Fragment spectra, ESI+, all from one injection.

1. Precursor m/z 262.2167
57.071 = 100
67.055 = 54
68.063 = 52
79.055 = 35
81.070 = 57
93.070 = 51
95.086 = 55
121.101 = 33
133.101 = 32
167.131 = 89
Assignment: Small ions: 133.101 C10H13+, 95.086 C7H11+, 93.070 C7H9+, 81.070 C6H9+, 79.055 C6H7+, 67.055 C5H7+. Eluted at 339 s.

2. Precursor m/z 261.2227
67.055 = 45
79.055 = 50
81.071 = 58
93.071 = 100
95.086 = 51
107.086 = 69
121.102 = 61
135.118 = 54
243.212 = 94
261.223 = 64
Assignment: Small ions: 135.118 C10H15+. Eluted at 343 s.

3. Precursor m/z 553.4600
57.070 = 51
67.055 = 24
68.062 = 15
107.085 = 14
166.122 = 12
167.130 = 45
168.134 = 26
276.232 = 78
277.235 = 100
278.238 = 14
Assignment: The ion at 277.235 would be the monomer if this is a proton-bound dimer. Small ions: 107.085 C8H11+, 67.055 C5H7+, 57.070 C4H9+. Eluted at 360 s.

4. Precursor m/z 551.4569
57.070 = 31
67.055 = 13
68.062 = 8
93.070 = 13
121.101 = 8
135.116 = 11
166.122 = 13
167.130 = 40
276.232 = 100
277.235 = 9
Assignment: The ion at 276.232 would be the monomer if this is a proton-bound dimer. Small ions: 93.070 C7H9+, 67.055 C5H7+, 57.070 C4H9+. Eluted at 359 s.

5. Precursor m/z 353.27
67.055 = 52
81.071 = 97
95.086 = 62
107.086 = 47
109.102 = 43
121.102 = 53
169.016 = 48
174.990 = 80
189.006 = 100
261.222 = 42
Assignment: Small ions: 109.102 C8H13+, 107.086 C8H11+, 95.086 C7H11+, 81.071 C6H9+. Eluted at 344 s.

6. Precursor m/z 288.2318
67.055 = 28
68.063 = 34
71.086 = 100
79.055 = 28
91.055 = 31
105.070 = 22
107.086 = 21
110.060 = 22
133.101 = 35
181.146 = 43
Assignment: Small ions: 133.101 C10H13+, 110.060 C6H8NO+, 107.086 C8H11+, 105.070 C8H9+, 91.055 C7H7+, 79.055 C6H7+, 71.086 C5H11+, 67.055 C5H7+. Often a marker: 91.055 (benzyl or tropylium); isomers are possible. Eluted at 363 s.

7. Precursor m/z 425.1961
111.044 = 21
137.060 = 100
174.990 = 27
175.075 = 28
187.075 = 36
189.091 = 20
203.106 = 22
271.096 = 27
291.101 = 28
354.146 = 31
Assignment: Small ions: 111.044 C6H7O2+. Eluted at 331 s.

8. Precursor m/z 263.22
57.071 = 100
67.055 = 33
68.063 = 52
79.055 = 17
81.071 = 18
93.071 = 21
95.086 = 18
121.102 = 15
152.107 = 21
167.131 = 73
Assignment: Tentatively the lipid FA 13:4 amide of isobutylamine (C17H27NO, [M+H]+). The selected precursor is its M+1 isotope peak. Eluted at 336 s.

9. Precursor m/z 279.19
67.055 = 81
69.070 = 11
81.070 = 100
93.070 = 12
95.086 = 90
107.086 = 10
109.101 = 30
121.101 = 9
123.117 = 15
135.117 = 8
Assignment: Small ions: 123.117 C9H15+, 109.101 C8H13+, 107.086 C8H11+, 95.086 C7H11+, 93.070 C7H9+, 81.070 C6H9+, 69.070 C5H9+, 67.055 C5H7+. Eluted at 348 s.

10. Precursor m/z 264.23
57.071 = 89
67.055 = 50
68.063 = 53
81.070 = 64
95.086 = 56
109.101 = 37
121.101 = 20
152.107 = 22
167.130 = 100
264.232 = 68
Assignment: Small ions: 57.071 C4H9+. Eluted at 366 s.

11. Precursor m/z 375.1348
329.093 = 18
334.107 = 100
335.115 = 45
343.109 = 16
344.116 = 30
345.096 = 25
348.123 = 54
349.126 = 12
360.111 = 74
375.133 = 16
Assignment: No confident match or formula. Eluted at 334 s.

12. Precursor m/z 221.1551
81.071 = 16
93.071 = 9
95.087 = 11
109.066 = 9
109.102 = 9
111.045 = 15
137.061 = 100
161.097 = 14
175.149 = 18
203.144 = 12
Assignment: No annotation. Eluted at 326 s.

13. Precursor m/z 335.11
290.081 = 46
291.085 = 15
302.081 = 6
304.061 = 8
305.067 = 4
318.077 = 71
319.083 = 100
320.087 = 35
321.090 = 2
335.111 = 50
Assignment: The ion is C20H16NO4+. The selected precursor is its M+1 isotope peak. Eluted at 334 s.

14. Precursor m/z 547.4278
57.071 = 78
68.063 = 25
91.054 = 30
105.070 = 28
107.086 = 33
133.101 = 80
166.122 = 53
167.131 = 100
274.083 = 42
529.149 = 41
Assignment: Small ions: 133.101 C10H13+, 107.086 C8H11+, 105.070 C8H9+, 91.054 C7H7+. Often a marker: 91.054 (benzyl or tropylium); isomers are possible. Eluted at 346 s.

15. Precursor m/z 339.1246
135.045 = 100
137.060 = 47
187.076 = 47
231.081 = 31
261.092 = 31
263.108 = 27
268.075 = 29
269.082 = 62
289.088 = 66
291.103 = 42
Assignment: Small ions: 137.060 C8H9O2+. Eluted at 343 s.

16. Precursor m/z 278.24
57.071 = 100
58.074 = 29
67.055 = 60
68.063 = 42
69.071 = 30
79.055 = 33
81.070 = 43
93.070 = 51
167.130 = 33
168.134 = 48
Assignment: Small ions: 69.071 C5H9+, 67.055 C5H7+. Eluted at 359 s.

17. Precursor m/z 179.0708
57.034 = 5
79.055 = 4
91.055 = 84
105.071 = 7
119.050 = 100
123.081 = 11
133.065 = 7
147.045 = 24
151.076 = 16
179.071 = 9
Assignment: Small ions: 151.076 C9H11O2+, 123.081 C8H11O+. Eluted at 342 s.

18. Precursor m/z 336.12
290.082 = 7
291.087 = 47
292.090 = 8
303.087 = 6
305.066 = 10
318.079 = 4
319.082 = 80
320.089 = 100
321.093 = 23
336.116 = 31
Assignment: No confident match or formula. Eluted at 327 s.

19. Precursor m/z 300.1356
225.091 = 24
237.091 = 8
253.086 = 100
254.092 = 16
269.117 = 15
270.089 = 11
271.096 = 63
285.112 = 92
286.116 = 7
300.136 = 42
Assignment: Likely metal adduct ion. Eluted at 352 s.

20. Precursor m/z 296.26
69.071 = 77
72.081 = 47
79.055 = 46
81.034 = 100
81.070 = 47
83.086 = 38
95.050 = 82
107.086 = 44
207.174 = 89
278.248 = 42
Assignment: Small ions: 107.086 C8H11+, 95.050 C6H7O+, 83.086 C6H11+, 81.070 C6H9+, 81.034 C5H5O+, 79.055 C6H7+, 72.081 C4H10N+, 69.071 C5H9+. Eluted at 366 s.

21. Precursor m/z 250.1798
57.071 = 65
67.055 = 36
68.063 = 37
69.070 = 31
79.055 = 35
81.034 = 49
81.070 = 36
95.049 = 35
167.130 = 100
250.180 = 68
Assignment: Small ions: 95.049 C6H7O+, 81.070 C6H9+, 81.034 C5H5O+, 79.055 C6H7+, 69.070 C5H9+, 67.055 C5H7+, 57.071 C4H9+. Eluted at 362 s.

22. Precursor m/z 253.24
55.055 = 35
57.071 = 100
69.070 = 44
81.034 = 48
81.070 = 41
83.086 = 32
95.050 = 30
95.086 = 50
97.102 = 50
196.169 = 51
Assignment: No confident match or formula. Eluted at 370 s.

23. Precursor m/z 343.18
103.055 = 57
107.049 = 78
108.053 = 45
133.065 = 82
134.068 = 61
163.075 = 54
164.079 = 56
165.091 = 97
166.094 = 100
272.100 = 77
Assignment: Small ions: 107.049 C7H7O+, 103.055 C8H7+. Eluted at 374 s.

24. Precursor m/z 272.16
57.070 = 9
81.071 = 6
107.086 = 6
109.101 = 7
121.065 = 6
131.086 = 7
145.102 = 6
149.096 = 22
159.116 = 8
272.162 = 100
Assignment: Small ions: 121.065 C8H9O+, 109.101 C8H13+, 107.086 C8H11+, 81.071 C6H9+, 57.070 C4H9+. Eluted at 360 s.

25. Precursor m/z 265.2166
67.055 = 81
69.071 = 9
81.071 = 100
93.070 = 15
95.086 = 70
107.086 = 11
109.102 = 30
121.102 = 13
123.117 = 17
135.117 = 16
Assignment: Small ions: 135.117 C10H15+, 123.117 C9H15+, 109.102 C8H13+, 107.086 C8H11+, 95.086 C7H11+, 93.070 C7H9+. Eluted at 325 s.

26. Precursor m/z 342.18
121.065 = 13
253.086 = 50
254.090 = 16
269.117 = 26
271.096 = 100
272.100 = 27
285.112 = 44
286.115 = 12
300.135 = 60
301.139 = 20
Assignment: Small ions: 121.065 C8H9O+. Eluted at 356 s.

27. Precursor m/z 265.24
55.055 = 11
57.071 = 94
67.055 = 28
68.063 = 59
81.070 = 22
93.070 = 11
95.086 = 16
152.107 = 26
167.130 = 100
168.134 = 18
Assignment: Small ions: 57.071 C4H9+, 55.055 C4H7+. Eluted at 363 s.

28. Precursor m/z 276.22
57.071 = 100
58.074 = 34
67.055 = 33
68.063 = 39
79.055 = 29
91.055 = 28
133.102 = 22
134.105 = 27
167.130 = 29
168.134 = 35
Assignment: No annotation. Eluted at 345 s.

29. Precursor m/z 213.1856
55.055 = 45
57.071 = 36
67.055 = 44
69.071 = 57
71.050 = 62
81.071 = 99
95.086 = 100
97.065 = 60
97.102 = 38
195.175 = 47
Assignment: Small ions: 97.102 C7H13+, 97.065 C6H9O+, 95.086 C7H11+, 81.071 C6H9+. Eluted at 333 s.

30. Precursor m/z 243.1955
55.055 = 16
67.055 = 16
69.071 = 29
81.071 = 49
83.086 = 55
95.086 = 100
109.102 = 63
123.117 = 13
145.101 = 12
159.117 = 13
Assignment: Small ions: 123.117 C9H15+, 109.102 C8H13+, 95.086 C7H11+, 83.086 C6H11+, 81.071 C6H9+. Eluted at 324 s.

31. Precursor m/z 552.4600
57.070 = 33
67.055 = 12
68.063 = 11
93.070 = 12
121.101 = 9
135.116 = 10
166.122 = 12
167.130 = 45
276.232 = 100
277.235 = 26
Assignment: Small ions: 135.116 C10H15+, 93.070 C7H9+, 67.055 C5H7+, 57.070 C4H9+. Eluted at 359 s.

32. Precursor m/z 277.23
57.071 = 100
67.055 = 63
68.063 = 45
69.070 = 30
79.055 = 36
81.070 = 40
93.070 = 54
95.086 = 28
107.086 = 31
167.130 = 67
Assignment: Small ions: 69.070 C5H9+, 67.055 C5H7+, 57.071 C4H9+. Eluted at 358 s.

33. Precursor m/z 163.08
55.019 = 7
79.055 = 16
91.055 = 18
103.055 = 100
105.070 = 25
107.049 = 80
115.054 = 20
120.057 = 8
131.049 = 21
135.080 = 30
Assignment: Unknown. Eluted at 374 s.

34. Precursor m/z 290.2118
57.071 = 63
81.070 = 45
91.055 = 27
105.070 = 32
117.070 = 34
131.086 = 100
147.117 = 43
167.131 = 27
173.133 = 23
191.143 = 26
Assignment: Small ions: 173.133 C13H17+, 147.117 C11H15+, 131.086 C10H11+, 117.070 C9H9+, 105.070 C8H9+, 91.055 C7H7+, 81.070 C6H9+. Often a marker: 91.055 (benzyl or tropylium); isomers are possible. Eluted at 345 s.

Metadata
Organism or sample type: Euphorbiaceae
Mass spectrometer: Q-Exactive Plus
Preparation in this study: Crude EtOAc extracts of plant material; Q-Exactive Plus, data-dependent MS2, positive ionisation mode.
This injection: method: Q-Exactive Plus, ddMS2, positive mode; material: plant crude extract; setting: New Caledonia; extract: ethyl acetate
Data set: New Caledonian Euphorbiaceae part1
MassIVE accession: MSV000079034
